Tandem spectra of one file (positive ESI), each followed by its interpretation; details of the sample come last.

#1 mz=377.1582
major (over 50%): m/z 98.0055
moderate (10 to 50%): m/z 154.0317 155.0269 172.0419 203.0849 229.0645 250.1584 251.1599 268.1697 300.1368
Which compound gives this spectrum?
No confident formula. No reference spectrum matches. tR 5.0 min.

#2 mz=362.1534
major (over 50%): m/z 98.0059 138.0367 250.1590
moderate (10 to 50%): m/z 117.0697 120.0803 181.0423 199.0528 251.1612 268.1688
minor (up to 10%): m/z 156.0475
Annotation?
Formula candidates: C18H24N3O3S+ (68% of fragment height). The first would be C18H23N3O3S as [M+H]+. If C18H24N3O3S+: fragments: 268.1688 C18H22NO+, 199.0528 C8H11N2O2S+, 181.0423 C8H9N2OS+, 156.0475 C7H10NOS+, 138.0367 C7H8NS+, 120.0803 C8H10N+, 117.0697 C9H9+, 98.0059 C4H4NS+. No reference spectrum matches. tR 5.1 min.

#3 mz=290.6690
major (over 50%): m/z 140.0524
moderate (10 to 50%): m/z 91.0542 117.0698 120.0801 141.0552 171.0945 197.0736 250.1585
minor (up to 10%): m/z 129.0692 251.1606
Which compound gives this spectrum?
No confident formula. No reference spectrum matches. tR 5.1 min.

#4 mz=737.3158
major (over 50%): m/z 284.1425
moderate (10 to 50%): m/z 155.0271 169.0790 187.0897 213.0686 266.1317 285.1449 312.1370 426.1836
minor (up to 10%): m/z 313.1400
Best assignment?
Tentatively Hydroxy Ritonavir, CC(C)C(NC(=O)N(C)Cc1csc(C(C)(C)O)n1)C(=O)NC(Cc1ccccc1)CC(O)C(Cc1ccccc1)NC(=O)OCc1cncs1 (C37H48N6O6S2, [M+H]+). (p = 0.67). tR 5.3 min.
Structure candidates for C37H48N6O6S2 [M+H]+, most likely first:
- Hydroxy Ritonavir, CC(C)C(NC(=O)N(C)Cc1csc(C(C)(C)O)n1)C(=O)NC(Cc1ccccc1)CC(O)C(Cc1ccccc1)NC(=O)OCc1cncs1 67%
- none of these 33%
Assigned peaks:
- 266.1317 = C13H20N3OS+
- 187.0897 = C8H15N2OS+
- 169.0790 = C8H13N2S+
- 155.0271 = C6H7N2OS+

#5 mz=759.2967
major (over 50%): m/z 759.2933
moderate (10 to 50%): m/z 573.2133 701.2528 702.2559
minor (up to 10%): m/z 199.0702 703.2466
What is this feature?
Tentatively Hydroxy Ritonavir, CC(C)C(NC(=O)N(C)Cc1csc(C(C)(C)O)n1)C(=O)NC(Cc1ccccc1)CC(O)C(Cc1ccccc1)NC(=O)OCc1cncs1 (C37H48N6O6S2, [M+Na]+). (p = 0.56). tR 5.4 min.
Structure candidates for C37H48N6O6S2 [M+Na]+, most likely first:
- Hydroxy Ritonavir, CC(C)C(NC(=O)N(C)Cc1csc(C(C)(C)O)n1)C(=O)NC(Cc1ccccc1)CC(O)C(Cc1ccccc1)NC(=O)OCc1cncs1 56%
- none of these 44%
Assigned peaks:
- 759.2933 = precursor
- 701.2528 = C34H42N6NaO5S2+ loss of C3H6O

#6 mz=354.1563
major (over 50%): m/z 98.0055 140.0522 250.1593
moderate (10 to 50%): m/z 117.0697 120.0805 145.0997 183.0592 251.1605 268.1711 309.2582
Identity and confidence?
Low-mass fragments fit 120.0805 C8H10N+, 117.0697 C9H9+. Possible markers: 120.0805 (phenylalanine immonium). No confident formula. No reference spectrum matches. tR 5.7 min.

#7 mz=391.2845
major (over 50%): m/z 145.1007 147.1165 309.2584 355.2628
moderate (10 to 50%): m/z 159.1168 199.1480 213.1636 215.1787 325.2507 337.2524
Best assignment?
Tentatively 12-Ketolithocholic acid, CC(CCC(=O)O)C1CCC2C3CCC4CC(O)CCC4(C)C3CC(=O)C12C (C24H38O4, [M+H]+). (p = 0.54). tR 5.7 min.
Structure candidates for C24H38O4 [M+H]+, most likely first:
- 12-Ketolithocholic acid, CC(CCC(=O)O)C1CCC2C3CCC4CC(O)CCC4(C)C3CC(=O)C12C 54%
- CC(CC(O)C(=O)O)C1CCC2C3CCC4CCCCC4(C)C3CC(=O)C12C 5%
- 7beta-Hydroxy-12-oxo-5beta-cholan-24-oic Acid, CC(CCC(=O)O)C1CCC2C3C(O)CC4CCCCC4(C)C3CC(=O)C12C 4%
- none of these 37%
Assigned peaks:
- 355.2628 = C24H35O2+ loss of 2 H2O
- 337.2524 = C24H33O+ loss of 3 H2O
- 215.1787 = C16H23+
- 213.1636 = C16H21+
- 199.1480 = C15H19+
- 159.1168 = C12H15+
- 147.1165 = C11H15+
- 145.1007 = C11H13+

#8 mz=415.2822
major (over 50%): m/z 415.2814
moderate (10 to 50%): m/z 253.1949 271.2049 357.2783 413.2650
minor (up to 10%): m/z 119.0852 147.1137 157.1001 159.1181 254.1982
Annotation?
C24H40NaO4+; most likely C24H40O4 as [M+Na]+. No structure assigned. tR 6.0 min.

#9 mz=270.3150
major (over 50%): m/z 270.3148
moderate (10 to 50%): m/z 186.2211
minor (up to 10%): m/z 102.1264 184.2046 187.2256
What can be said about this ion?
Tentative composition C18H40N+. This scan alone may not settle the call. (p = 0.89). tR 6.0 min.
Assigned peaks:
- 270.3148 = precursor
- 186.2211 = C12H28N+ loss of C6H12
- 184.2046 = C12H26N+ loss of C6H14

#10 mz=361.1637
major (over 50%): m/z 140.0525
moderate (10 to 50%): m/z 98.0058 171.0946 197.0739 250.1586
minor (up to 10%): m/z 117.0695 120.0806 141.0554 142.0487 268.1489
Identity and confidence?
Low-mass fragments fit 117.0695 C9H9+. Formula candidates: C12H29N2O8S+ (63% of fragment height). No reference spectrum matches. tR 6.1 min.

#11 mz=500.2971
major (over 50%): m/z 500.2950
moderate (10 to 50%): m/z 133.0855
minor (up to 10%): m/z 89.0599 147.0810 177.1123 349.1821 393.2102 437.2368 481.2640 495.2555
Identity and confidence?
Low-mass fragments fit 133.0855 C6H13O3+, 89.0599 C4H9O2+. Possible markers: 133.0855 (polyethylene glycol unit), 89.0599 (polyethylene glycol unit). No confident formula. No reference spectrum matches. tR 6.2 min.

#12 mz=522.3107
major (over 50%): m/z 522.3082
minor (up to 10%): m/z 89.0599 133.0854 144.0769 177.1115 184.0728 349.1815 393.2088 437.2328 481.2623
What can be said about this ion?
Low-mass fragments fit 144.0769 C5H10N3O2+, 133.0854 C6H13O3+, 89.0599 C4H9O2+. Possible markers: 133.0854 (polyethylene glycol unit), 89.0599 (polyethylene glycol unit). No confident formula. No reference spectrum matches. tR 6.2 min.

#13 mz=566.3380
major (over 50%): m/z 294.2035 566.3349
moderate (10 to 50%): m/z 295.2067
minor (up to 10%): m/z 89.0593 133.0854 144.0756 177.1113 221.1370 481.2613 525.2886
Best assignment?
Low-mass fragments fit 133.0854 C6H13O3+, 89.0593 C4H9O2+. No confident formula. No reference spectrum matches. tR 6.2 min.

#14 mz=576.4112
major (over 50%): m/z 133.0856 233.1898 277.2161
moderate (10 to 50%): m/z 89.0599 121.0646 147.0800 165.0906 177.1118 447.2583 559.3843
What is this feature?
Tentatively Anapoe-X-114, CC(C)(C)CC(C)(C)c1ccc(OCCOCCOCCOCCOCCOCCOCCOCCO)cc1 (C30H54O9, [M+NH4]+). (p = 0.59). tR 6.7 min.
Structure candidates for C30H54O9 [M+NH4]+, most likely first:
- Anapoe-X-114, CC(C)(C)CC(C)(C)c1ccc(OCCOCCOCCOCCOCCOCCOCCOCCO)cc1 59%
- none of these 41%
Assigned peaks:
- 559.3843 = C30H55O9+ loss of NH3
- 447.2583 = C22H39O9+
- 277.2161 = C18H29O2+
- 233.1898 = C16H25O+
- 177.1118 = C8H17O4+
- 165.0906 = C10H13O2+
- 147.0800 = C10H11O+
- 133.0856 = C6H13O3+
- 121.0646 = C8H9O+
- 89.0599 = C4H9O2+

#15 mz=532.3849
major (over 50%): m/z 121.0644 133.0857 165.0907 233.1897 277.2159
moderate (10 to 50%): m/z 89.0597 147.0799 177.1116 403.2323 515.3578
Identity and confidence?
Likely CC(C)(C)CC(C)(C)c1ccc(OCCOCCOCCOCCOCCOCCOCCO)cc1 (C28H50O8, [M+NH4]+). Class: Benzene and substituted derivatives. (p = 0.76). tR 6.7 min.
Structure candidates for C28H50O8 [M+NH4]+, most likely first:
- CC(C)(C)CC(C)(C)c1ccc(OCCOCCOCCOCCOCCOCCOCCO)cc1 76%
- none of these 24%
Assigned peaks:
- 515.3578 = C28H51O8+ loss of NH3
- 403.2323 = C20H35O8+ (piece *c1ccc(OCCOCCOCCOCCOCCOCCOCCO)cc1)
- 277.2159 = C18H29O2+ (piece *CCOCCOc1ccc(C(C)(C)CC(C)(C)C)cc1)
- 233.1897 = C16H25O+ (piece *CCOc1ccc(C(C)(C)CC(C)(C)C)cc1)
- 165.0907 = C10H13O2+
- 147.0799 = C10H11O+
- 121.0644 = C8H9O+

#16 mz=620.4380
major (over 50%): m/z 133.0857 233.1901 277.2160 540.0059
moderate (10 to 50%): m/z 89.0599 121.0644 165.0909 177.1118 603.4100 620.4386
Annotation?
Tentatively CCCCCCCCc1ccc(OCCOCCOCCOCCOCCOCCOCCOCCOCCO)cc1 or a related isomer (C32H58O10, [M+NH4]+). (p = 0.52). tR 6.7 min.
Structure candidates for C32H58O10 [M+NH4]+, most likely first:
- Igepal CA, CC(C)(C)CC(C)(C)c1ccc(OCCOCCOCCOCCOCCOCCOCCOCCOCCO)cc1 30%
- CCCCCCCCc1ccc(OCCOCCOCCOCCOCCOCCOCCOCCOCCO)cc1 13%
- CC(C)CCCCCc1ccc(OCCOCCOCCOCCOCCOCCOCCOCCOCCO)cc1 4%
- none of these 53%
Assigned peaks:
- 620.4386 = precursor
- 603.4100 = C32H59O10+ loss of NH3
- 277.2160 = C18H29O2+
- 233.1901 = C16H25O+
- 177.1118 = C8H17O4+
- 165.0909 = C10H13O2+
- 133.0857 = C6H13O3+
- 121.0644 = C8H9O+
- 89.0599 = C4H9O2+

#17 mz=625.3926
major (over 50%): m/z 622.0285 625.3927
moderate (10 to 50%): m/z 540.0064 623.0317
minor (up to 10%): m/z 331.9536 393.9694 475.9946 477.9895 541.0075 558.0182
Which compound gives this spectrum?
The ion is C32H58NaO10+. Another ion of the same compound would help confirm this. Much of the strong signal is not assigned to this ion. tR 6.8 min.

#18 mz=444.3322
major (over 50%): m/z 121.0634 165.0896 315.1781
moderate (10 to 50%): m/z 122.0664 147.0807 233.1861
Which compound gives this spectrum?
The ion is C24H46NO6+. This scan alone may not settle the call. tR 6.8 min.

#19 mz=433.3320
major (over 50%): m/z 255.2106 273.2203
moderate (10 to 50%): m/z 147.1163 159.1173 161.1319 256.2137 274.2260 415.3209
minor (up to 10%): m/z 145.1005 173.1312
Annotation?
Tentatively Barbourgenin, CC1C2C(CC3C4CCC5CC(O)CCC5(C)C4CCC32C)OC12CCC(CO)CO2 or a related isomer (C27H44O4, [M+H]+). (p = 0.50). tR 6.9 min.
Assigned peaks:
- 415.3209 = C27H43O3+ loss of H2O
- 273.2203 = C19H29O+
- 255.2106 = C19H27+
- 173.1312 = C13H17+
- 161.1319 = C12H17+
- 159.1173 = C12H15+
- 147.1163 = C11H15+
- 145.1005 = C11H13+

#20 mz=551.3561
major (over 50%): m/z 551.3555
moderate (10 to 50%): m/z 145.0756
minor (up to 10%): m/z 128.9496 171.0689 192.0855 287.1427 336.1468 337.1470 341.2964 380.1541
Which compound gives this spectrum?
Tentative composition C29H52NaO8+. Another ion of the same compound would help confirm this. tR 7.0 min.

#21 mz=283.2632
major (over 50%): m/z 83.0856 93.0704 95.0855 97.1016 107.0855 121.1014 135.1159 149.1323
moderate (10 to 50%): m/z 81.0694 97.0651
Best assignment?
C18H35O2+; most likely C18H34O2 as [M+H]+. No structure assigned. (p = 0.86). tR 7.0 min.
Assigned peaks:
- 149.1323 = C11H17+
- 135.1159 = C10H15+
- 121.1014 = C9H13+
- 107.0855 = C8H11+
- 97.1016 = C7H13+
- 97.0651 = C6H9O+
- 95.0855 = C7H11+
- 93.0704 = C7H9+
- 83.0856 = C6H11+
- 81.0694 = C6H9+

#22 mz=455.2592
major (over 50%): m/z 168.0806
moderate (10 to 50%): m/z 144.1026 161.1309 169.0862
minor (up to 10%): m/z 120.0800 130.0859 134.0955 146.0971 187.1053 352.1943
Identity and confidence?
Low-mass fragments fit 168.0806 C12H10N+, 130.0859 C6H12NO2+. No confident formula. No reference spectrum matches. tR 7.1 min.

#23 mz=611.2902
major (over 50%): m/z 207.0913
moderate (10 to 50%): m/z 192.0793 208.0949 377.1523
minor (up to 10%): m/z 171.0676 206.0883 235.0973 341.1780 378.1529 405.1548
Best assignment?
C35H40ClN6O2+; most likely C35H39ClN6O2 as [M+H]+. No structure assigned. Class: Benzene and substituted derivatives. (p = 0.75). tR 7.4 min.
Assigned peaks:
- 341.1780 = C21H26ClN2+
- 235.0973 = C14H11N4+
- 207.0913 = C14H11N2+
- 171.0676 = C8H12ClN2+

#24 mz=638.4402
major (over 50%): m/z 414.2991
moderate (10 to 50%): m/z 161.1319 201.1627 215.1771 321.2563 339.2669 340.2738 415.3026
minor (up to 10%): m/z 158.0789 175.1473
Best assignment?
C39H60NO6+; most likely C39H59NO6 as [M+H]+. No structure assigned. (p = 0.74). tR 8.0 min.
Structure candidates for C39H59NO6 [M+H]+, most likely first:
- CC(C)Cc1ccc(C(C)C(=O)OC2CCC3(C)C(C2)CC(O)C2C3CCC3(C)C(C(C)CCC(=O)NCC(=O)O)CCC23)cc1 (in silico) 14%
- CC(C)Cc1ccc(C(C)C(=O)OC2CC3CC(O)CCC3(C)C3CCC4(C)C(C(C)CCC(=O)NCC(=O)O)CCC4C23)cc1 (in silico) 4%
- none of these 82%
Assigned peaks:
- 414.2991 = C26H40NO3+
- 339.2669 = C24H35O+
- 321.2563 = C24H33+
- 201.1627 = C15H21+
- 175.1473 = C13H19+
- 161.1319 = C12H17+

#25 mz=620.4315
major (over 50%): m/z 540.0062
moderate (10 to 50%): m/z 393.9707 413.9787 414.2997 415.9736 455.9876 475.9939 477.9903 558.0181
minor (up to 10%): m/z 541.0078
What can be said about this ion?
Tentative composition C39H58NO5+. Another ion of the same compound would help confirm this. Much of the strong signal is not assigned to this ion. tR 8.0 min.

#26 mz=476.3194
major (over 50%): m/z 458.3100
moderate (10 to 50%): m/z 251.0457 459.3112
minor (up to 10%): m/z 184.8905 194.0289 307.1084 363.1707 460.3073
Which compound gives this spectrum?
Tentative composition C28H46NO3S+. tR 8.7 min.

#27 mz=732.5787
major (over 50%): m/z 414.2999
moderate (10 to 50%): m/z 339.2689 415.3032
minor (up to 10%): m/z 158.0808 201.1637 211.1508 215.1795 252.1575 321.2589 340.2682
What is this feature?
C44H78NO7+; most likely C44H77NO7 as [M+H]+. No structure assigned. (p = 0.87). tR 9.0 min.
Structure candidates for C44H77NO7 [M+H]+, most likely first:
- CCCCCCC(O)CCCCCCCCCCC(=O)OC1CCC2(C)C(CCC3C2CC(O)C2(C)C(C(C)CCC(=O)NCC(=O)O)CCC32)C1 (in silico) 16%
- none of these 84%
Assigned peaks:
- 414.2999 = C26H40NO3+
- 215.1795 = C16H23+
- 201.1637 = C15H21+
- 158.0808 = C7H12NO3+

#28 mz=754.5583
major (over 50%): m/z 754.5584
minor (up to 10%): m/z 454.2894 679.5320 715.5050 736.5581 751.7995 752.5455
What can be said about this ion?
Tentative composition C44H77NNaO7+. Another ion of the same compound would help confirm this. tR 9.1 min.

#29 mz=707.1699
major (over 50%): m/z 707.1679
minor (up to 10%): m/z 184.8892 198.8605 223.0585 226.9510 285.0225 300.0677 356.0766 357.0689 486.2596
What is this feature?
Reads as siloxane background ion. This scan alone may not settle the call. (p = 0.93). tR 9.3 min.

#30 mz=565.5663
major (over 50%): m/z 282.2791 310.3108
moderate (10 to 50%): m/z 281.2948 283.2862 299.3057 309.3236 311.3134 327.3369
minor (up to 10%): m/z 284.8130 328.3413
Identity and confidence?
Likely N-[2-(hexadecanoylamino)ethyl]octadecanamide, CCCCCCCCCCCCCCCCCC(=O)NCCNC(=O)CCCCCCCCCCCCCCC or a close isomer (C36H72N2O2, [M+H]+). Class: Fatty Acyls. (p = 0.73). tR 9.3 min.
Structure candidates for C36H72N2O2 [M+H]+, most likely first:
- N-[2-(hexadecanoylamino)ethyl]octadecanamide, CCCCCCCCCCCCCCCCCC(=O)NCCNC(=O)CCCCCCCCCCCCCCC 73%
- none of these 27%
Assigned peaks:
- 327.3369 = C20H43N2O+
- 299.3057 = C18H39N2O+
- 282.2791 = C18H36NO+
- 281.2948 = C18H37N2+

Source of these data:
Species: Homo sapiens
Instrument: maXis
Study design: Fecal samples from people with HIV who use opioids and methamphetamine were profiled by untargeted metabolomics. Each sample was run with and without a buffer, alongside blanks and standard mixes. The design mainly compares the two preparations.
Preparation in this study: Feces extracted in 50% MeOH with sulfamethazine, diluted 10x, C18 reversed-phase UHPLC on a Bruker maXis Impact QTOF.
Material: feces
Treatment: with buffer
Extract: 50% methanol
Clinical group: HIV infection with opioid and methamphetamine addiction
Method: C18 RP-UHPLC, Bruker maXis Impact
Dataset: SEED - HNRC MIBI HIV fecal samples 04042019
